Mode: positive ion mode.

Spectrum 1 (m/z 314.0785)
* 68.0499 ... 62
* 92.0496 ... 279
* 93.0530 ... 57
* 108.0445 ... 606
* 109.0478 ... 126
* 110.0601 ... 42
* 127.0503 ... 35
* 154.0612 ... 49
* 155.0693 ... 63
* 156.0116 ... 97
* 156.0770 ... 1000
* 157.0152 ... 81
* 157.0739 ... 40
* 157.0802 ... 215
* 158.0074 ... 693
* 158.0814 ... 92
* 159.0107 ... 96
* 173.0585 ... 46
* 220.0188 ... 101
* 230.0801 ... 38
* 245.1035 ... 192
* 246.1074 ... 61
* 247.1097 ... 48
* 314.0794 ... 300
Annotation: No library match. No confident formula. Fragments with one fitting formula: 156.0770 C6H10N3O2+, 108.0445 C6H6NO+, 92.0496 C6H6N+, 68.0499 C4H6N+. It comes off at 3.2 min.

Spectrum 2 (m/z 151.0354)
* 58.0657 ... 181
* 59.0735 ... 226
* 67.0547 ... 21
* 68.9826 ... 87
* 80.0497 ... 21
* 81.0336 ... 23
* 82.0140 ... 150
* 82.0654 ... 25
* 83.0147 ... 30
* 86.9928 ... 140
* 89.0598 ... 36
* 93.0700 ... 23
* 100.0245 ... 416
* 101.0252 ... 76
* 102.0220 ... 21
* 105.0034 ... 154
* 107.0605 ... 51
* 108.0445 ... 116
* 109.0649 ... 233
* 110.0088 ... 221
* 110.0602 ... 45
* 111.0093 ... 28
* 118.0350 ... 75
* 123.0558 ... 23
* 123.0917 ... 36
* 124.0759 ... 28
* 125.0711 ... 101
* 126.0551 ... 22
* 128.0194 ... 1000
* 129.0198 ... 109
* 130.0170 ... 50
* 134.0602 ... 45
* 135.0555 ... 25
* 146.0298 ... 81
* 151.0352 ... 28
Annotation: Reads as magnesium adduct ion (MgC5H7N2O2+). This scan alone may not settle the call. (p = 0.77). It comes off at 3.2 min.

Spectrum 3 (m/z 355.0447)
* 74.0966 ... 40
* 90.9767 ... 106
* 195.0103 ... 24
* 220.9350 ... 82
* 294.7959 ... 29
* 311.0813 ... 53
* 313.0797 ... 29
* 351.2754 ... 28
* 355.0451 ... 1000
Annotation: Ion formula probably C13H16N4O2PS2+. This scan alone may not settle the call. (p = 0.87). It comes off at 3.2 min.

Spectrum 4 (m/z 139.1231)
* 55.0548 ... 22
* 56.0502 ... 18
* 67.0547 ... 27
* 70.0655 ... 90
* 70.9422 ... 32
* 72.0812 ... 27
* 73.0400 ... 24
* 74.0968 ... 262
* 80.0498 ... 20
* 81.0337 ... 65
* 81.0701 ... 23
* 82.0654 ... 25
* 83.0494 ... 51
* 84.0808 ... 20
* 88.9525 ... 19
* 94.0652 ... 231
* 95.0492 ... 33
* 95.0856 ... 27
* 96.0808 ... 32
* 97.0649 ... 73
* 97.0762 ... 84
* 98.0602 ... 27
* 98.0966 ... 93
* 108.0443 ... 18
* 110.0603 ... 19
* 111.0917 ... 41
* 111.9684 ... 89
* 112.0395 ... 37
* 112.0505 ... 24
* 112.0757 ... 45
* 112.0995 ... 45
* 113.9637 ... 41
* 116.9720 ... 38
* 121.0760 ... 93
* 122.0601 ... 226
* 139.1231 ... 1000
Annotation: Ion formula probably C8H15N2+. (p = 0.85). It comes off at 3.3 min.
Annotated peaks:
- 139.1231: precursor
- 111.0917: C6H11N2+
- 98.0966: C6H12N+
- 97.0762: C5H9N2+
- 96.0808: C6H10N+
- 95.0856: C7H11+
- 94.0652: C6H8N+
- 84.0808: C5H10N+
- 82.0654: C5H8N+
- 81.0701: C6H9+
- 80.0498: C5H6N+
- 74.0968: C4H12N+
- 72.0812: C4H10N+
- 70.0655: C4H8N+
- 67.0547: C5H7+
- 56.0502: C3H6N+
- 55.0548: C4H7+

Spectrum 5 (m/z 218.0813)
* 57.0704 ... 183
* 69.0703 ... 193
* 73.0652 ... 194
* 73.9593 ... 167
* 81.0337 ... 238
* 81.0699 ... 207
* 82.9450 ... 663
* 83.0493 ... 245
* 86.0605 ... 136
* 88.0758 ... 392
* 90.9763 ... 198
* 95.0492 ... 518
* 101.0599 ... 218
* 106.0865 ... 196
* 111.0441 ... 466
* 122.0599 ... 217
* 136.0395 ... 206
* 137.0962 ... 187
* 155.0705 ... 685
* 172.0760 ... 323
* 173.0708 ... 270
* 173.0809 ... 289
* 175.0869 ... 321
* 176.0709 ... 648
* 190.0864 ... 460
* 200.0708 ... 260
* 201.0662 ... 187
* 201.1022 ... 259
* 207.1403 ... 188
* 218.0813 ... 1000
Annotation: The ion is C12H12NO3+. This scan alone may not settle the call. It comes off at 3.3 min.

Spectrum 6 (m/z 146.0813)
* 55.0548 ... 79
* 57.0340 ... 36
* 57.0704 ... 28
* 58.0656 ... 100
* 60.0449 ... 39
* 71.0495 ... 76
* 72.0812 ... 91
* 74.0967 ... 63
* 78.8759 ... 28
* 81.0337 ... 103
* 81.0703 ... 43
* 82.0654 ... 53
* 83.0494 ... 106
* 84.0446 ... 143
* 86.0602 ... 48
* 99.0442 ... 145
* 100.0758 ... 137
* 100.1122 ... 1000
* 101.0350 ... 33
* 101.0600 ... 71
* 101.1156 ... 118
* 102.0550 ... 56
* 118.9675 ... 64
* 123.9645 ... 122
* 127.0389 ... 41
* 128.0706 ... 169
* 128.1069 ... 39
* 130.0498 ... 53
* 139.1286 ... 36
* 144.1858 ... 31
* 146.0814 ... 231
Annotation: The ion is C6H12NO3+. It comes off at 3.3 min.

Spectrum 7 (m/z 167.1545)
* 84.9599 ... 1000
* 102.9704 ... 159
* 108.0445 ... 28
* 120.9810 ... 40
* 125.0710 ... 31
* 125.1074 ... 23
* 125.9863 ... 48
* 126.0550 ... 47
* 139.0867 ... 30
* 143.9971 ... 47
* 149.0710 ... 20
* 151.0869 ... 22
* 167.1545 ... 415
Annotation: Ion formula probably C10H19N2+. This spectrum alone may not be enough to confirm it. Much of the strong signal is not assigned to this ion. It comes off at 3.3 min.

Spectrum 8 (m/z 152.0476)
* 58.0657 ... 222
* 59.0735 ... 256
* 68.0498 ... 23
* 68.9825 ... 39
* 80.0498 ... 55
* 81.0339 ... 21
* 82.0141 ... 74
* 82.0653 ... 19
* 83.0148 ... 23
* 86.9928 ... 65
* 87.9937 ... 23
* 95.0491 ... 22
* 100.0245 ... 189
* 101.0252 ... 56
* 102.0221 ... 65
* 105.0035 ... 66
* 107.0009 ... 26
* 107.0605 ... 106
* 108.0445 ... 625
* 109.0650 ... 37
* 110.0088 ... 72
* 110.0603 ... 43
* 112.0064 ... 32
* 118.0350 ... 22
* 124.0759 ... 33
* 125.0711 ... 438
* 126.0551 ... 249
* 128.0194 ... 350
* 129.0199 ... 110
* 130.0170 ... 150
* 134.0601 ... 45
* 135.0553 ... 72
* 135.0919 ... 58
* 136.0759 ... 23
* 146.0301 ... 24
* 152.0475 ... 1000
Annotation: Ion formula probably C6H11KNO+. This ion alone may not settle the call. Much of the strong signal is not assigned to this ion. It comes off at 3.4 min.

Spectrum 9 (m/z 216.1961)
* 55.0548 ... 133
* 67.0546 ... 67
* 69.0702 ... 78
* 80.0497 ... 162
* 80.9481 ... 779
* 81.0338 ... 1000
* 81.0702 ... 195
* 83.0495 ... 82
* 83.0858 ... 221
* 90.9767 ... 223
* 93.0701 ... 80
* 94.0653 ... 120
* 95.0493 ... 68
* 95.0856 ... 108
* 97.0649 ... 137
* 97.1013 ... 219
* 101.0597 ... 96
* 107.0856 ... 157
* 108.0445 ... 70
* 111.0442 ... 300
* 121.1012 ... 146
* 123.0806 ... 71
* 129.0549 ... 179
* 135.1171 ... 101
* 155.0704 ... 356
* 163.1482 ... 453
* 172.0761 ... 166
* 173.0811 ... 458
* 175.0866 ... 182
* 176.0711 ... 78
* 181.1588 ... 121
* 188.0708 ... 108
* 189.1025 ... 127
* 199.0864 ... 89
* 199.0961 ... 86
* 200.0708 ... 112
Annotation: C12H26NO2+; most likely C12H22O2 as [M+NH4]+. No structure assigned. (p = 0.80). It comes off at 3.4 min.
Annotated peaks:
- 181.1588: C12H21O+
- 163.1482: C12H19+
- 135.1171: C10H15+
- 121.1012: C9H13+
- 107.0856: C8H11+
- 101.0597: C5H9O2+
- 97.1013: C7H13+
- 97.0649: C6H9O+
- 95.0856: C7H11+
- 95.0493: C6H7O+
- 93.0701: C7H9+
- 83.0858: C6H11+
- 83.0495: C5H7O+
- 81.0702: C6H9+
- 81.0338: C5H5O+
- 69.0702: C5H9+
- 67.0546: C5H7+
- 55.0548: C4H7+

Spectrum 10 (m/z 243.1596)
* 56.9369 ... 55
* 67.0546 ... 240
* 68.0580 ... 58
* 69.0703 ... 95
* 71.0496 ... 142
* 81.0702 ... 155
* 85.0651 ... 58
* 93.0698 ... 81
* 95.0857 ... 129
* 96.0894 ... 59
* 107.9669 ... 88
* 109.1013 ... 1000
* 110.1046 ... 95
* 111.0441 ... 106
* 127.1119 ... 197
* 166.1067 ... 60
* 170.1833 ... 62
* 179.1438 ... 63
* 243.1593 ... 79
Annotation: C13H23O4+; most likely C13H22O4 as [M+H]+. No structure assigned. (p = 0.83). It comes off at 3.4 min.
Annotated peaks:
- 243.1593: precursor
- 179.1438: C12H19O+
- 127.1119: C8H15O+
- 111.0441: C6H7O2+
- 109.1013: C8H13+
- 95.0857: C7H11+
- 93.0698: C7H9+
- 85.0651: C5H9O+
- 81.0702: C6H9+
- 71.0496: C4H7O+
- 69.0703: C5H9+
- 67.0546: C5H7+

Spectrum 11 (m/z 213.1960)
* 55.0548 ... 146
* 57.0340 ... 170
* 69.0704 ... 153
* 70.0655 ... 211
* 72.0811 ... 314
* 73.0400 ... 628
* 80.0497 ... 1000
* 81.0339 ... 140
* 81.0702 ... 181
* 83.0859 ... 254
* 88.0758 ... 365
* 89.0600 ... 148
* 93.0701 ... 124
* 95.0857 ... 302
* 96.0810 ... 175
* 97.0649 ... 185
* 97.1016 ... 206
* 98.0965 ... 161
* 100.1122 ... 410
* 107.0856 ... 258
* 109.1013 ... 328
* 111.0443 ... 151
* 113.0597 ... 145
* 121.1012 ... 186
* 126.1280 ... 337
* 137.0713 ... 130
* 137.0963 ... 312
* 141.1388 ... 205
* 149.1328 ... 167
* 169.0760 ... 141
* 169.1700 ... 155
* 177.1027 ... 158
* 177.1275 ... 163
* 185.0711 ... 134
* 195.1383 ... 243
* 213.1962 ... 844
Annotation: Ion formula probably C12H25N2O+. This scan alone may not settle the call. (p = 0.69). It comes off at 3.4 min.
Annotated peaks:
- 213.1962: precursor
- 169.1700: C10H21N2+
- 149.1328: C11H17+
- 141.1388: C8H17N2+
- 126.1280: C8H16N+
- 121.1012: C9H13+
- 109.1013: C8H13+
- 107.0856: C8H11+
- 100.1122: C6H14N+
- 98.0965: C6H12N+
- 97.1016: C7H13+
- 97.0649: C6H9O+
- 96.0810: C6H10N+
- 95.0857: C7H11+
- 93.0701: C7H9+
- 88.0758: C4H10NO+
- 83.0859: C6H11+
- 81.0702: C6H9+
- 81.0339: C5H5O+
- 80.0497: C5H6N+
- 73.0400: C2H5N2O+
- 72.0811: C4H10N+
- 70.0655: C4H8N+
- 69.0704: C5H9+
- 57.0340: C3H5O+
- 55.0548: C4H7+

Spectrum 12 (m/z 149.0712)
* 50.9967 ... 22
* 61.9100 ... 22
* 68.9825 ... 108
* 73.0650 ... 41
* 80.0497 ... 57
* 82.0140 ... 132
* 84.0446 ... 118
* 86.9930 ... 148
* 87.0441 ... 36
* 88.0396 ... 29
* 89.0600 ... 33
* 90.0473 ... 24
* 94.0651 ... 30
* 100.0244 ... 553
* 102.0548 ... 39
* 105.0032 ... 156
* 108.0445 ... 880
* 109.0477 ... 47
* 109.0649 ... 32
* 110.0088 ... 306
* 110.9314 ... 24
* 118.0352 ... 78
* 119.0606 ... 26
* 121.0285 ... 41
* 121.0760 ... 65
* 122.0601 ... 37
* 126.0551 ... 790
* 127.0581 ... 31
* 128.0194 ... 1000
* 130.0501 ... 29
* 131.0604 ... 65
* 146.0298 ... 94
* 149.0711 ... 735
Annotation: The ion is C8H9N2O+. This scan alone may not settle the call. Much of the strong signal is not assigned to this ion. It comes off at 3.5 min.

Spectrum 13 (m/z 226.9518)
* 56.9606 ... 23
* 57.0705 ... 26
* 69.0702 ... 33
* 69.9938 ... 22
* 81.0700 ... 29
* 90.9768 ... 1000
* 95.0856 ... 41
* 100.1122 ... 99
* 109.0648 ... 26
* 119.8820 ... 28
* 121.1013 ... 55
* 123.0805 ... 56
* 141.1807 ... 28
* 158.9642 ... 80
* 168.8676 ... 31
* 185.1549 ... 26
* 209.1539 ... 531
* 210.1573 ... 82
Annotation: Reads as salt cluster ion (C3HO4F3Na3+). (p = 0.97). It comes off at 3.5 min.

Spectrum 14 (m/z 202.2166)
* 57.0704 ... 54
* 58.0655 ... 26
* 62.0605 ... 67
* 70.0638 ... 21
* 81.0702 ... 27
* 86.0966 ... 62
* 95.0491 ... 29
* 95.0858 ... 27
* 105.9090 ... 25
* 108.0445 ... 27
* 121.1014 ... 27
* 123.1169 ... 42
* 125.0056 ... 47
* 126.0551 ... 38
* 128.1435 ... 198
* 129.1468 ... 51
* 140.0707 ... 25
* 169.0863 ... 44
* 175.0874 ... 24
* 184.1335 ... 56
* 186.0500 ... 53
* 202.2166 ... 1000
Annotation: C12H28NO+; most likely C12H27NO as [M+H]+. No structure assigned. It comes off at 3.6 min.

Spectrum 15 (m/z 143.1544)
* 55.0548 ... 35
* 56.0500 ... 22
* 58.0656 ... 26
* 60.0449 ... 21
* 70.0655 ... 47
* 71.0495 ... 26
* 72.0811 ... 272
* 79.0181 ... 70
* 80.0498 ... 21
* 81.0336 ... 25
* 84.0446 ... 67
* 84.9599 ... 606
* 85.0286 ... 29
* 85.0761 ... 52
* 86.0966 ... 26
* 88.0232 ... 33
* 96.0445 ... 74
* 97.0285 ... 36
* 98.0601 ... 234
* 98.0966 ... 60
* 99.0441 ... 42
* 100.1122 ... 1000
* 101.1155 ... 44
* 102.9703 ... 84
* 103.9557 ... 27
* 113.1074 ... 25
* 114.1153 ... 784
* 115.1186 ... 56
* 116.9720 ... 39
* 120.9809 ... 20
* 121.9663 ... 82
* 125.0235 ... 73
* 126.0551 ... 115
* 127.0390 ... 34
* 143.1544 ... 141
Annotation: C8H19N2+; most likely C8H18N2 as [M+H]+. No structure assigned. (p = 0.81). It comes off at 3.6 min.
Annotated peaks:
- 143.1544: precursor
- 100.1122: C6H14N+
- 98.0966: C6H12N+
- 85.0761: C4H9N2+
- 72.0811: C4H10N+
- 70.0655: C4H8N+

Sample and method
Sample origin: Homo sapiens
Acquired on: Q Exactive
Study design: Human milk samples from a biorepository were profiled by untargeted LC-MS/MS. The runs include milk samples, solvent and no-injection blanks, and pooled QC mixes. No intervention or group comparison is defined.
Run details: material: human milk
